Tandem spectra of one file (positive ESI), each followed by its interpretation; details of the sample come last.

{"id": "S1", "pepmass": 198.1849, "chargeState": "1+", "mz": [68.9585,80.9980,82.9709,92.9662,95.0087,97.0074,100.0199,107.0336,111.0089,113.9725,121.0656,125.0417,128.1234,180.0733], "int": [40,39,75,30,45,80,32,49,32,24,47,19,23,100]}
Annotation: Ion formula probably C12H24NO+. Much of the strong signal is not assigned to this ion. The spectrum may be mixed. RT = 53.3 min Energy setting: 35.

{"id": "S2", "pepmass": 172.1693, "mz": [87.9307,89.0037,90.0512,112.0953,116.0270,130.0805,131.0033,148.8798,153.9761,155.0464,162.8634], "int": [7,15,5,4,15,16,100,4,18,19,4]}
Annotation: Ion formula probably C10H22NO+. Much of the strong signal is not assigned to this ion. RT = 52.0 min Energy setting: 35.

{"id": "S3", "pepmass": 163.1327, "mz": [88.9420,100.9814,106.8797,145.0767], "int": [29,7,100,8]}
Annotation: Ion formula probably C8H19O3+. Much of the strong signal is not assigned to this ion. RT = 51.5 min Energy setting: 35.

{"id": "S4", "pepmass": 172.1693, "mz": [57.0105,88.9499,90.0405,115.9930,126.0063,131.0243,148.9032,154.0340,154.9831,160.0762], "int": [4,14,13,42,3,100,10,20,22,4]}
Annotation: Ion formula probably C10H22NO+. Much of the strong signal is not assigned to this ion. RT = 52.3 min Energy setting: 35.

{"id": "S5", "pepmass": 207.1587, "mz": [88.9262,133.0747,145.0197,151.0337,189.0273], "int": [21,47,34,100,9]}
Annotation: Ion formula probably C10H23O4+. This scan alone may not settle the call. Much of the strong signal is not assigned to this ion. RT = 51.3 min Energy setting: 35.

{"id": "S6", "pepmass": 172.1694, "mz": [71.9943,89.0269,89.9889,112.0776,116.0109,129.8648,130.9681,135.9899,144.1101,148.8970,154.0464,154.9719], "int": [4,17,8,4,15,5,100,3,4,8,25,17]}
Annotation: Ion formula probably C10H22NO+. Much of the strong signal is not assigned to this ion. RT = 51.6 min Energy setting: 35.

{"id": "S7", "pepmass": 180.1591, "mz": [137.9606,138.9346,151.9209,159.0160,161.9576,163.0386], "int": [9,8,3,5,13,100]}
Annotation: Ion formula probably C8H22NO3+. This ion alone may not settle the call. Much of the strong signal is not assigned to this ion. The spectrum may be mixed. RT = 51.5 min Energy setting: 35.

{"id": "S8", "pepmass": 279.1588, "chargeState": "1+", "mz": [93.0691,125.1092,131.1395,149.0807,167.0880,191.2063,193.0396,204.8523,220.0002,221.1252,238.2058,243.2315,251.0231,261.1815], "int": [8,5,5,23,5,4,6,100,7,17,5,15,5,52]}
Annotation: Ion formula probably C16H23O4+. Much of the strong signal is not assigned to this ion. RT = 51.5 min Energy setting: 35.

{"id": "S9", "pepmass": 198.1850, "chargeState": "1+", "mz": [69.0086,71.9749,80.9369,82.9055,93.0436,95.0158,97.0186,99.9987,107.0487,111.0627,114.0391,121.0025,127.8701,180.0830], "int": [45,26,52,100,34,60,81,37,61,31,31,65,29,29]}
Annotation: Ion formula probably C12H24NO+. Much of the strong signal is not assigned to this ion. RT = 52.5 min Energy setting: 35.

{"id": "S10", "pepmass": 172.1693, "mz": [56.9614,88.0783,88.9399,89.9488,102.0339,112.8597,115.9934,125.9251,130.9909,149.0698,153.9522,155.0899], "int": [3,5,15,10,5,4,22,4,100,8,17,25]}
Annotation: Ion formula probably C10H22NO+. Much of the strong signal is not assigned to this ion. The spectrum may be mixed. RT = 52.8 min Energy setting: 35.

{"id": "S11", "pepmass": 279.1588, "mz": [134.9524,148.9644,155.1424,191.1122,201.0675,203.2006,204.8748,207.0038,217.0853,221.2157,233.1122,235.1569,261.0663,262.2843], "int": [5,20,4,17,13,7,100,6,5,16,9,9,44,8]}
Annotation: Ion formula probably C16H23O4+. Much of the strong signal is not assigned to this ion. RT = 52.7 min Energy setting: 35.

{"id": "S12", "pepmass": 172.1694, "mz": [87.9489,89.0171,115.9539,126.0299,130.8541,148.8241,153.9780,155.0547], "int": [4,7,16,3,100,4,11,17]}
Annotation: Ion formula probably C10H22NO+. Much of the strong signal is not assigned to this ion. RT = 52.9 min Energy setting: 35.

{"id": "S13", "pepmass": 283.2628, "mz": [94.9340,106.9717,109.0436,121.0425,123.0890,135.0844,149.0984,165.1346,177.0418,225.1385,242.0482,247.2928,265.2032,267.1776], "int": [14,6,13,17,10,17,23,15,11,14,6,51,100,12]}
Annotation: Ion formula probably C18H35O2+. Much of the strong signal is not assigned to this ion. RT = 52.2 min Energy setting: 35.

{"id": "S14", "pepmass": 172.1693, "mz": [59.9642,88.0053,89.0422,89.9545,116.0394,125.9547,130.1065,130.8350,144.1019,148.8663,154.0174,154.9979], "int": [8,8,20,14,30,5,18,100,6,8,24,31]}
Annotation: Ion formula probably C10H22NO+. This scan alone may not settle the call. Much of the strong signal is not assigned to this ion. RT = 51.6 min Energy setting: 35.

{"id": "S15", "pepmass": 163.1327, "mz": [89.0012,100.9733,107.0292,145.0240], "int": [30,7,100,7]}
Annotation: Ion formula probably C8H19O3+. Much of the strong signal is not assigned to this ion. The spectrum may be mixed. RT = 51.5 min Energy setting: 35.

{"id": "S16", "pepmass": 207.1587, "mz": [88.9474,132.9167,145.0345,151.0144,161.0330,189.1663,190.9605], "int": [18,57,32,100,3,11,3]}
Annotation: Ion formula probably C10H23O4+. This scan alone may not settle the call. Much of the strong signal is not assigned to this ion. RT = 51.3 min Energy setting: 35.

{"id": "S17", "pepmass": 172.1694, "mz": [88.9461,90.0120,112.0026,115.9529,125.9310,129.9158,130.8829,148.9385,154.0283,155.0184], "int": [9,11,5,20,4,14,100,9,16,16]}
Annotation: Ion formula probably C10H22NO+. This scan alone may not settle the call. Much of the strong signal is not assigned to this ion. RT = 52.4 min Energy setting: 35.

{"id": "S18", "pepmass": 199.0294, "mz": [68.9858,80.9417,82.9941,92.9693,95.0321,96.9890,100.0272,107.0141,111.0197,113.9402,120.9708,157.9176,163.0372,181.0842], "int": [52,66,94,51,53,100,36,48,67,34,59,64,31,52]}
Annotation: No annotation. RT = 52.2 min Energy setting: 35.

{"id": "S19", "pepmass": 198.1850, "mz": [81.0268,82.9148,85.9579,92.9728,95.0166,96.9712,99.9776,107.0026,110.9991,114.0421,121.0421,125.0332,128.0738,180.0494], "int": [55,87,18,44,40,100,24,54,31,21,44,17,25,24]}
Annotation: Ion formula probably C12H24NO+. Much of the strong signal is not assigned to this ion. RT = 51.6 min Energy setting: 35.

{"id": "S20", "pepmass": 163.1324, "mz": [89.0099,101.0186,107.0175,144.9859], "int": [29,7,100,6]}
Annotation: Ion formula probably C8H19O3+. Much of the strong signal is not assigned to this ion. The spectrum may be mixed. RT = 51.5 min Energy setting: 35.

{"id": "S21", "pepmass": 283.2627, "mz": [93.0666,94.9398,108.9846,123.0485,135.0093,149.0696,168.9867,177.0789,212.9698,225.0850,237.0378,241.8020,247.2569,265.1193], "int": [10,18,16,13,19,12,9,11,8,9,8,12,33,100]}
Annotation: Ion formula probably C18H35O2+. Much of the strong signal is not assigned to this ion. RT = 53.0 min Energy setting: 35.

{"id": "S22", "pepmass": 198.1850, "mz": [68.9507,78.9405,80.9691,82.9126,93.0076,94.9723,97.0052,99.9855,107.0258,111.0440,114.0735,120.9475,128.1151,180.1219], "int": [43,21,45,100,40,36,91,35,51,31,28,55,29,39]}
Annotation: Ion formula probably C12H24NO+. Much of the strong signal is not assigned to this ion. RT = 52.5 min Energy setting: 35.

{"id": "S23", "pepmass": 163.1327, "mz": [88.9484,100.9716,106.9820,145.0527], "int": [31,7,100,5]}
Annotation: Ion formula probably C8H19O3+. Much of the strong signal is not assigned to this ion. The spectrum may be mixed. RT = 51.9 min Energy setting: 35.

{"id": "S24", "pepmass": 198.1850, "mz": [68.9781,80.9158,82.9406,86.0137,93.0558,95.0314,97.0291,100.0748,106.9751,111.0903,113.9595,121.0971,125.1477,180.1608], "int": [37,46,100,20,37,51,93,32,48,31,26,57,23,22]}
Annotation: Ion formula probably C12H24NO+. Much of the strong signal is not assigned to this ion. RT = 52.0 min Energy setting: 35.

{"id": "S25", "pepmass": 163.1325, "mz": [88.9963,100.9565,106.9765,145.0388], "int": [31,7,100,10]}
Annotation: Ion formula probably C8H19O3+. Much of the strong signal is not assigned to this ion. RT = 51.9 min Energy setting: 35.

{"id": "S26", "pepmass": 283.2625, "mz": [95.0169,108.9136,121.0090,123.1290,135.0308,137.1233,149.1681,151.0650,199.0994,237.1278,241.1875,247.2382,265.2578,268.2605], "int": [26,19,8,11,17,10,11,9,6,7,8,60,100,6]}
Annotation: Ion formula probably C18H35O2+. The call may need more than this one scan. Much of the strong signal is not assigned to this ion. RT = 52.6 min Energy setting: 35.

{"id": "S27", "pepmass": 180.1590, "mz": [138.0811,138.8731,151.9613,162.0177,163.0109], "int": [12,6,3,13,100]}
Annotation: Ion formula probably C8H22NO3+. This ion alone may not settle the call. Much of the strong signal is not assigned to this ion. The spectrum may be mixed. RT = 51.5 min Energy setting: 35.

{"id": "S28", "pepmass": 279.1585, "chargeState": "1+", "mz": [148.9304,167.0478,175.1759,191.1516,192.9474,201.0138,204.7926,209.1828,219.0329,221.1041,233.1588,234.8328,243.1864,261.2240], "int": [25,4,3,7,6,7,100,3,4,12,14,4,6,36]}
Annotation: Ion formula probably C16H23O4+. The call may need more than this one scan. Much of the strong signal is not assigned to this ion. The spectrum may be mixed. RT = 51.9 min Energy setting: 35.

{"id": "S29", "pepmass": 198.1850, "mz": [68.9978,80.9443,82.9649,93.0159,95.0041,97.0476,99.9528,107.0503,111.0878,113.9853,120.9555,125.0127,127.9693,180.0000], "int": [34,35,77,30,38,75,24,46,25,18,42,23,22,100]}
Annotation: Ion formula probably C12H24NO+. Much of the strong signal is not assigned to this ion. RT = 52.9 min Energy setting: 35.

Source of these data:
Mass spectrometer: LTQ-FT (Thermo Fisher Scientific)
This injection: a blank or control run
Title: LC-MS analysis of parsley
